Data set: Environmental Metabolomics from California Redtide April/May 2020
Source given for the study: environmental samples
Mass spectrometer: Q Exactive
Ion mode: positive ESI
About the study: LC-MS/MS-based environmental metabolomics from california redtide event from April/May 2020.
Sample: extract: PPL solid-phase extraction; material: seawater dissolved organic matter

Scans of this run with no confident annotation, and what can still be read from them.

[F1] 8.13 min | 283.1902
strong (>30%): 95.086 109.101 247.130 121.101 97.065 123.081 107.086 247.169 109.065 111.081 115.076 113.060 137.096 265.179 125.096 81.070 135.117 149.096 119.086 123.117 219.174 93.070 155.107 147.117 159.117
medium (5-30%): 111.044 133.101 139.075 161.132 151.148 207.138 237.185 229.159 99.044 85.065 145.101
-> C16H27O4+; most likely C16H26O4 as [M+H]+. No structure assigned.
Assigned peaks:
81.070: C6H9+
85.065: C5H9O+
93.070: C7H9+
95.086: C7H11+
97.065: C6H9O+
99.044: C5H7O2+
107.086: C8H11+
109.065: C7H9O+
109.101: C8H13+
111.044: C6H7O2+
111.081: C7H11O+
113.060: C6H9O2+
115.076: C6H11O2+
119.086: C9H11+
125.096: C8H13O+
139.075: C8H11O2+
145.101: C11H13+
151.148: C11H19+
155.107: C9H15O2+
161.132: C12H17+
207.138: C13H19O2+ (loss of C3H8O2)
219.174: C15H23O+ (loss of CH2O2 + H2O)
229.159: C16H21O+ (loss of 3 H2O)

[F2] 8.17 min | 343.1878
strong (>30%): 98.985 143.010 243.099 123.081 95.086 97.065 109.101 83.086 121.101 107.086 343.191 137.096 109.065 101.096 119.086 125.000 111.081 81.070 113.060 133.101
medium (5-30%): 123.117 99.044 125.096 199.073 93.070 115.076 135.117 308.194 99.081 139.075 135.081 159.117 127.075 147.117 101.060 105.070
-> Tentative composition C14H32O7P+. A better scan would help confirm this.
Assigned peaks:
81.070: C6H9+
83.086: C6H11+
93.070: C7H9+
95.086: C7H11+
97.065: C6H9O+
98.985: H4O4P+
99.044: C5H7O2+
99.081: C6H11O+
101.060: C5H9O2+
101.096: C6H13O+
105.070: C8H9+
107.086: C8H11+
109.065: C7H9O+
109.101: C8H13+
111.081: C7H11O+
113.060: C6H9O2+
115.076: C6H11O2+
119.086: C9H11+
125.000: C2H6O4P+
125.096: C8H13O+
127.075: C7H11O2+
139.075: C8H11O2+
143.010: C2H8O5P+
159.117: C12H15+
199.073: C6H16O5P+
243.099: C8H20O6P+
343.191: C14H32O7P+ (precursor)
Possible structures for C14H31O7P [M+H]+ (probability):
bis(2-butoxyethyl) 2-hydroxyethyl phosphate, CCCCOCCOP(=O)(OCCO)OCCOCCCC: 0.28
something else: 0.72

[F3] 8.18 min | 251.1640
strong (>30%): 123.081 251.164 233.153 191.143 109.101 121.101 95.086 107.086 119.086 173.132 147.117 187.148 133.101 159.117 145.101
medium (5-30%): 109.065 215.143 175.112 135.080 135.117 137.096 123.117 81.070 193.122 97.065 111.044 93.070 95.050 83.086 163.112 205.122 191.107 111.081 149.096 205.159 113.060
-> C15H23O3+; most likely C15H22O3 as [M+H]+. No structure assigned.
Assigned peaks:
81.070: C6H9+
83.086: C6H11+
93.070: C7H9+
95.050: C6H7O+
95.086: C7H11+
97.065: C6H9O+
107.086: C8H11+
109.065: C7H9O+
109.101: C8H13+
111.044: C6H7O2+
111.081: C7H11O+
113.060: C6H9O2+
119.086: C9H11+
145.101: C11H13+
159.117: C12H15+ (loss of C3H8O3)
163.112: C11H15O+ (loss of C4H8O2)
173.132: C13H17+ (loss of C2H6O3)
175.112: C12H15O+ (loss of C3H8O2)
187.148: C14H19+ (loss of CH2O2 + H2O)
191.107: C12H15O2+ (loss of C3H8O)
191.143: C13H19O+ (loss of C2H4O2)
193.122: C12H17O2+ (loss of C3H6O)
205.122: C13H17O2+ (loss of C2H6O)
205.159: C14H21O+ (loss of CH2O2)
215.143: C15H19O+ (loss of 2 H2O)
233.153: C15H21O2+ (loss of H2O)
251.164: C15H23O3+ (precursor)

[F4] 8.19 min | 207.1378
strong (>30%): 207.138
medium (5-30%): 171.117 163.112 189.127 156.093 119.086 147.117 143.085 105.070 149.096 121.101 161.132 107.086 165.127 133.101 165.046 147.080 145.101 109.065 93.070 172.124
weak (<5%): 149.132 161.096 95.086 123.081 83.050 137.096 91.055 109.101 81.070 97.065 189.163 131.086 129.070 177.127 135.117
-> C13H19O2+; most likely C13H18O2 as [M+H]+. No structure assigned.
Assigned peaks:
81.070: C6H9+
83.050: C5H7O+
91.055: C7H7+
93.070: C7H9+
95.086: C7H11+
97.065: C6H9O+
105.070: C8H9+
107.086: C8H11+
109.065: C7H9O+ (loss of C6H10O)
109.101: C8H13+ (loss of C5H6O2)
119.086: C9H11+ (loss of C4H8O2)
129.070: C10H9+ (loss of C3H10O2)
131.086: C10H11+ (loss of C3H8O2)
143.085: C11H11+ (loss of C2H8O2)
145.101: C11H13+ (loss of C2H6O2)
147.080: C10H11O+ (loss of C3H8O)
149.132: C11H17+ (loss of C2H2O2)
156.093: C12H12+•
161.096: C11H13O+ (loss of C2H6O)
161.132: C12H17+ (loss of CH2O2)
163.112: C11H15O+ (loss of C2H4O)
165.127: C11H17O+ (loss of C2H2O)
171.117: C13H15+ (loss of 2 H2O)
172.124: C13H16+•
177.127: C12H17O+ (loss of CH2O)
189.127: C13H17O+ (loss of H2O)
207.138: C13H19O2+ (precursor)

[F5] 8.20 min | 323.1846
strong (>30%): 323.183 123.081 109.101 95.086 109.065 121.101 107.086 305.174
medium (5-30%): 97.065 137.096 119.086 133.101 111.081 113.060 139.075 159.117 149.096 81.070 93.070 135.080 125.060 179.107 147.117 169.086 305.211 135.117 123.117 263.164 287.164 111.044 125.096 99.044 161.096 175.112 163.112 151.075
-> Mass differences fit H2O to 305.174, 2 H2O to 287.164, C2H4O2 to 263.164. Tentative formulas, best first: C18H27O5+, score 0.89. If right, neutral C18H26O5, [M+H]+. If C18H27O5+: main product ions: 287.164 C18H23O3+, 179.107 C11H15O2+, 175.112 C12H15O+, 169.086 C9H13O3+, 163.112 C11H15O+, 161.096 C11H13O+, 159.117 C12H15+, 151.075 C9H11O2+, 139.075 C8H11O2+, 125.096 C8H13O+, 125.060 C7H9O2+, 119.086 C9H11+, 113.060 C6H9O2+, 111.081 C7H11O+, 111.044 C6H7O2+, 109.101 C8H13+, 109.065 C7H9O+, 107.086 C8H11+, 99.044 C5H7O2+, 97.065 C6H9O+, 95.086 C7H11+, 93.070 C7H9+, 81.070 C6H9+.

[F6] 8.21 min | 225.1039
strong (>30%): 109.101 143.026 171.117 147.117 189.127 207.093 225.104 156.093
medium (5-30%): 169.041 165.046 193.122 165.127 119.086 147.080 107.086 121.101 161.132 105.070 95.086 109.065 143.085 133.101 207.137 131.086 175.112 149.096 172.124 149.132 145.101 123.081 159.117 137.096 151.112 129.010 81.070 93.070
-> C13H18ClO+; most likely C13H17ClO as [M+H]+. No structure assigned.
Assigned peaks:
81.070: C6H9+
93.070: C7H9+
95.086: C7H11+
105.070: C8H9+
107.086: C8H11+
109.065: C7H9O+
109.101: C8H13+
119.086: C9H11+
129.010: C6H6ClO+ (loss of C7H12)
131.086: C10H11+ (loss of C3H7ClO)
143.026: C7H8ClO+ (loss of C6H10)
143.085: C11H11+ (loss of C2H7ClO)
145.101: C11H13+ (loss of C2H5ClO)
147.080: C10H11O+ (loss of C3H7Cl)
149.132: C11H17+ (loss of C2HClO)
151.112: C10H15O+ (loss of C3H3Cl)
159.117: C12H15+ (loss of CH3ClO)
161.132: C12H17+ (loss of CHClO)
165.046: C10H10Cl+ (loss of C3H8O)
165.127: C11H17O+ (loss of C2HCl)
169.041: C9H10ClO+ (loss of C4H8)
171.117: C13H15+ (loss of H3ClO)
175.112: C12H15O+ (loss of CH3Cl)
189.127: C13H17O+ (loss of HCl)
207.093: C13H16Cl+ (loss of H2O)
225.104: C13H18ClO+ (precursor)

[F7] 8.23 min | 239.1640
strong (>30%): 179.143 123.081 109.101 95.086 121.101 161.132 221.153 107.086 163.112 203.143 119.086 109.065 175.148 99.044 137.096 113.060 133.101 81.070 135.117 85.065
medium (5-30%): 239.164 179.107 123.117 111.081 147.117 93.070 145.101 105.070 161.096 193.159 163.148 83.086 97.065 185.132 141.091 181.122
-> C14H23O3+; most likely C14H22O3 as [M+H]+. No structure assigned.
Assigned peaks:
81.070: C6H9+
83.086: C6H11+
85.065: C5H9O+
93.070: C7H9+
95.086: C7H11+
97.065: C6H9O+
99.044: C5H7O2+
105.070: C8H9+
107.086: C8H11+
109.065: C7H9O+
109.101: C8H13+
111.081: C7H11O+
113.060: C6H9O2+
119.086: C9H11+
141.091: C8H13O2+ (loss of C6H10O)
145.101: C11H13+ (loss of C3H10O3)
161.096: C11H13O+ (loss of C3H10O2)
161.132: C12H17+ (loss of C2H6O3)
163.112: C11H15O+ (loss of C3H8O2)
163.148: C12H19+ (loss of C2H4O3)
175.148: C13H19+ (loss of CH2O2 + H2O)
179.107: C11H15O2+ (loss of C3H8O)
179.143: C12H19O+ (loss of C2H4O2)
181.122: C11H17O2+ (loss of C3H6O)
185.132: C14H17+ (loss of 3 H2O)
193.159: C13H21O+ (loss of CH2O2)
203.143: C14H19O+ (loss of 2 H2O)
221.153: C14H21O2+ (loss of H2O)
239.164: C14H23O3+ (precursor)

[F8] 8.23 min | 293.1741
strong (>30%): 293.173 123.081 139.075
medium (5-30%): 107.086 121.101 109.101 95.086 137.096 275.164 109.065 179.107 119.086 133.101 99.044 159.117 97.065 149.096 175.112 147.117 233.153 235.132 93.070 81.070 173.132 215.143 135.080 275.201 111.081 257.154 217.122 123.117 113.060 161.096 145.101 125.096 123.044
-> Mass differences fit H2O to 275.164, 2 H2O to 257.154, C2H4O2 to 233.153. Low-mass fragments fit 125.096 C8H13O+, 123.044 C7H7O2+, 119.086 C9H11+, 113.060 C6H9O2+, 111.081 C7H11O+, 109.101 C8H13+, 109.065 C7H9O+, 107.086 C8H11+, 99.044 C5H7O2+, 97.065 C6H9O+, 95.086 C7H11+, 93.070 C7H9+, 81.070 C6H9+.
